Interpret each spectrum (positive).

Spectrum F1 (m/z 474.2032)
91.056 (7), 103.054 (5, C8H7+), 118.066 (16, C8H8N+), 119.075 (4), 120.081 (53, C8H10N+), 121.082 (7), 136.078 (10), 146.060 (100, C9H8NO+), 147.063 (14), 151.060 (5, C5H11O5+), 165.047 (4), 174.963 (5), 203.054 (5), 220.112 (4, C16H14N+), 222.128 (18, C16H16N+), 223.129 (4), 236.106 (4), 250.091 (5), 265.094 (4), 265.136 (10), 270.114 (7), 282.118 (4), 283.107 (4, C16H15N2O3+), 293.131 (9), 309.121 (17), 310.122 (4), 311.147 (4), 329.154 (4, C23H21O2+)
Assignment: C27H28N3O5+; most likely C27H27N3O5 as [M+H]+. No structure assigned. RT = 4.0 min

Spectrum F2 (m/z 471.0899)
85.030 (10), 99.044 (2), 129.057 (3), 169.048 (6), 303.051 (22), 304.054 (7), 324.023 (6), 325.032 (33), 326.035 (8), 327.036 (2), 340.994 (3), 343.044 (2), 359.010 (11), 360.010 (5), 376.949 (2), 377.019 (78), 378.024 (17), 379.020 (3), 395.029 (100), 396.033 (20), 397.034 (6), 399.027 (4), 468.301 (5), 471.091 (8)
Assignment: Composition C21H20NaO11+; not identified further. Some main peaks are unassigned, so the spectrum may be mixed. RT = 4.0 min

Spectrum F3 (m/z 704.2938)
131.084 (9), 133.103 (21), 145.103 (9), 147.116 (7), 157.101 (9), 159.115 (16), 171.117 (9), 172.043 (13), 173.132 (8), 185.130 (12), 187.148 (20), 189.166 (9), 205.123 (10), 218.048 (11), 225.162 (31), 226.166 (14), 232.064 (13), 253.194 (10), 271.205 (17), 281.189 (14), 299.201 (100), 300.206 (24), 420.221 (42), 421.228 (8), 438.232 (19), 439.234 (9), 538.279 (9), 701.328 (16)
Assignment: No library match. No confident formula. Fragments with one fitting formula: 173.132 C13H17+, 171.117 C13H15+. RT = 4.2 min

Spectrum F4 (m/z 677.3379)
121.066 (20, C8H9O+), 131.086 (23, C10H11+), 133.101 (31, C10H13+), 145.101 (33, C11H13+), 147.118 (38, C11H15+), 157.101 (21, C12H13+), 159.117 (37, C12H15+), 161.096 (20, C11H13O+), 161.133 (22, C12H17+), 171.117 (20, C13H15+), 177.128 (27, C12H17O+), 185.133 (19, C14H17+), 187.110 (19), 187.149 (50, C14H19+), 189.165 (19), 203.180 (42, C15H23+), 205.123 (22, C13H17O2+), 253.196 (63, C19H25+), 259.082 (26, C11H15O7+), 271.207 (38, C19H27O+), 281.190 (69, C20H25O+), 295.058 (43), 299.201 (100, C20H27O2+), 300.206 (24), 365.137 (29), 443.245 (27), 461.252 (45), 675.153 (60)
Assignment: Best ion formula, uncertain: C32H53O15+. RT = 4.2 min

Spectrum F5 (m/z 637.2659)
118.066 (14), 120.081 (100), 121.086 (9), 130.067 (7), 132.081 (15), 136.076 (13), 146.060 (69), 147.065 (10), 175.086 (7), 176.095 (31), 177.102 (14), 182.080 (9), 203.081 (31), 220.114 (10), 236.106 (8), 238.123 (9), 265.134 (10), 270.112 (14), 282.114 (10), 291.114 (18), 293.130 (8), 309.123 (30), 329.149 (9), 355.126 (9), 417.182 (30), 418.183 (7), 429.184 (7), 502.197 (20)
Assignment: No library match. No confident formula. Fragments with one fitting formula: 136.076 C8H10NO+, 132.081 C9H10N+, 120.081 C8H10N+, 118.066 C8H8N+. RT = 4.3 min

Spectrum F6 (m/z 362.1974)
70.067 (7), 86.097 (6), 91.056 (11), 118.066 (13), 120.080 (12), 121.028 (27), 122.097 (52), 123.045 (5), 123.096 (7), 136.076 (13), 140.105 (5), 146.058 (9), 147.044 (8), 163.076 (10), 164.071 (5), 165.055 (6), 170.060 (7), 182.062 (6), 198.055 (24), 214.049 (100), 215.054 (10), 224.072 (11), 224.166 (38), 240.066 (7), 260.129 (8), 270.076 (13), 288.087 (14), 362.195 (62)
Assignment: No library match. No confident formula. Fragments with one fitting formula: 123.045 C7H7O2+, 122.097 C8H12N+, 120.080 C8H10N+, 118.066 C8H8N+, 86.097 C5H12N+. RT = 4.3 min

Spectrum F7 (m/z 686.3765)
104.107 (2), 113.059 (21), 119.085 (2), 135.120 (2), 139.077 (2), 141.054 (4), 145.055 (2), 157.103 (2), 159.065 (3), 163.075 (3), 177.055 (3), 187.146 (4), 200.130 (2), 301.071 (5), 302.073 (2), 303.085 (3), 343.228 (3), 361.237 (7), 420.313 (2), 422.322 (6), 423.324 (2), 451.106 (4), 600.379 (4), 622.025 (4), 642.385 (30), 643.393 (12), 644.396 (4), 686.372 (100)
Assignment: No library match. No confident formula. Neutral losses: C3H2O3 to 600.379. Fragments with one fitting formula: 104.107 C5H14NO+. RT = 4.3 min

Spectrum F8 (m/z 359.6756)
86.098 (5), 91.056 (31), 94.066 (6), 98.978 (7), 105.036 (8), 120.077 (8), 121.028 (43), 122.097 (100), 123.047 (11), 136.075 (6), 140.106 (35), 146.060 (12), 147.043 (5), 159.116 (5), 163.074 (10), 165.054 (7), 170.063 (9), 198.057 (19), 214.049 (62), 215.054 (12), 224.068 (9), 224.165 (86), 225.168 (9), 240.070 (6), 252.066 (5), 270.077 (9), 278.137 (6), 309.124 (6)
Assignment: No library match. No confident formula. Fragments with one fitting formula: 122.097 C8H12N+, 94.066 C6H8N+. RT = 4.3 min

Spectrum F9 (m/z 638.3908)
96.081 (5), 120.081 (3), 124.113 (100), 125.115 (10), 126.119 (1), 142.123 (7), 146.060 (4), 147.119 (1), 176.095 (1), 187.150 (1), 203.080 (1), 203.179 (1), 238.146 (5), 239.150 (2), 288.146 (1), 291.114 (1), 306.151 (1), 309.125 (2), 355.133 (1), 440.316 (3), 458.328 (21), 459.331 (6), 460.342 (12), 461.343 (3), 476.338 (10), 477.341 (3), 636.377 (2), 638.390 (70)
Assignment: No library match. No confident formula. Neutral losses: C6H12O6 to 458.328. Fragments with one fitting formula: 142.123 C8H16NO+, 124.113 C8H14N+. RT = 4.3 min

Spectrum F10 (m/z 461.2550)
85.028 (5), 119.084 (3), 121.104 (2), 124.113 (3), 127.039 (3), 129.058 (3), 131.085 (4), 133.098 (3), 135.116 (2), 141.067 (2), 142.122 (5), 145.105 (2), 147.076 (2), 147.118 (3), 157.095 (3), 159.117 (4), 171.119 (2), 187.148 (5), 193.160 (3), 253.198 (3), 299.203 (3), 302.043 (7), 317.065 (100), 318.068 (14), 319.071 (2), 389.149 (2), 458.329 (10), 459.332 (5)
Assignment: Best ion formula, uncertain: C26H37O7+. Another ion of the same compound would help confirm this. Some main peaks are unassigned, so the spectrum may be mixed. RT = 4.3 min

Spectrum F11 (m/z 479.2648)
93.071 (33), 95.086 (35, C7H11+), 105.071 (48, C8H9+), 107.087 (27), 119.085 (56, C9H11+), 121.065 (26, C8H9O+), 121.100 (35), 131.086 (60, C10H11+), 133.102 (81, C10H13+), 135.080 (26, C9H11O+), 135.118 (37, C10H15+), 143.086 (30, C11H11+), 145.102 (70, C11H13+), 147.117 (67, C11H15+), 157.102 (42, C12H13+), 159.116 (100, C12H15+), 161.097 (53, C11H13O+), 161.132 (36, C12H17+), 171.117 (29, C13H15+), 177.128 (30, C12H17O+), 185.133 (44, C14H17+), 187.114 (27), 187.148 (89, C14H19+), 189.164 (42, C14H21+), 253.196 (75, C19H25+), 271.206 (37, C19H27O+), 281.192 (42, C20H25O+), 299.199 (65)
Assignment: Best ion formula, uncertain: C26H39O8+. RT = 4.3 min

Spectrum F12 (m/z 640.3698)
84.081 (16, C5H10N+), 93.071 (4, C7H9+), 95.087 (3), 105.069 (3), 107.085 (4), 115.041 (2), 124.111 (13), 133.102 (6, C10H13+), 144.102 (15, C7H14NO2+), 145.103 (7), 159.118 (4, C12H15+), 161.132 (2), 187.149 (7, C14H19+), 189.162 (2), 246.132 (2), 260.103 (2), 288.143 (12), 299.204 (2), 304.141 (19), 305.144 (3), 306.097 (3), 306.155 (100, C13H24NO7+), 307.157 (15), 333.059 (2), 460.339 (2), 622.354 (3), 638.358 (10), 640.370 (77, C33H54NO11+ precursor)
Assignment: Best ion formula, uncertain: C33H54NO11+. RT = 4.4 min.
Candidates for C33H53NO11 [M+H]+, with the chance of each: 17% CC(O)(CC(=O)OCC1=CC(O)C2(C)CCC(C(C)(C)O)C2CC2OC2(C)C(=O)CC1)CC(=O)OC(CC(=O)[O-])C[N+](C)(C)C (in silico); 83% something else

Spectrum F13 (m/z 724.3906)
96.081 (5, C6H10N+), 124.112 (100, C8H14N+), 125.116 (9), 140.107 (1), 142.122 (3), 187.150 (1), 203.179 (1), 238.144 (4, C13H20NO3+), 239.150 (2), 440.316 (4), 441.319 (1), 458.327 (63, C28H44NO4+), 459.331 (20), 460.340 (10), 461.345 (3), 476.337 (11, C28H46NO5+), 477.341 (3), 680.402 (3), 706.381 (1), 724.391 (83, C37H58NO13+ precursor)
Assignment: Best ion formula, uncertain: C37H58NO13+. RT = 4.4 min

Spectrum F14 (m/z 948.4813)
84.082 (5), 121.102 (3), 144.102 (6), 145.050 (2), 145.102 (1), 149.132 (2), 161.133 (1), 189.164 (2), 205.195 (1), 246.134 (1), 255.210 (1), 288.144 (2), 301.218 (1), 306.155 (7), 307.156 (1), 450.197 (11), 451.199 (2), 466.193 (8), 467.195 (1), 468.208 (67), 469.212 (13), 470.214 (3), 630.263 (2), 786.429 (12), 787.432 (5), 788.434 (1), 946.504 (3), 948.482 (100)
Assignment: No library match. No confident formula. Neutral losses: C6H10O5 to 786.429. Fragments with one fitting formula: 144.102 C7H14NO2+. RT = 4.5 min

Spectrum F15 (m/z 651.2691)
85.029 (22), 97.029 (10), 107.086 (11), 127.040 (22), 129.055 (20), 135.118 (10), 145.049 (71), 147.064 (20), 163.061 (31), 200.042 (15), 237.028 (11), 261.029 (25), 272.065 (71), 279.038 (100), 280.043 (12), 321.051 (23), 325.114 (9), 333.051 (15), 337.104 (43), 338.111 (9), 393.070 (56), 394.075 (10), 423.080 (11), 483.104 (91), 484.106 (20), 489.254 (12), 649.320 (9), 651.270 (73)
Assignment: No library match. No confident formula. Fragments with one fitting formula: 135.118 C10H15+, 129.055 C6H9O3+, 107.086 C8H11+, 97.029 C5H5O2+, 85.029 C4H5O2+. RT = 4.5 min

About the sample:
Source given for the study: food metagenome
MS platform: maXis
Preparation in this study: Standard ethanol extraction; C18 reversed-phase UHPLC; Bruker maXis Impact Q-TOF, positive polarity LC-MS/MS.
Material: mini orange bell pepper
Extract: ethanol
Method: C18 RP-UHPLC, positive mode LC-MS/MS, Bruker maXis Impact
Dataset: GFOP - Food - Plate2 fruit vegetable
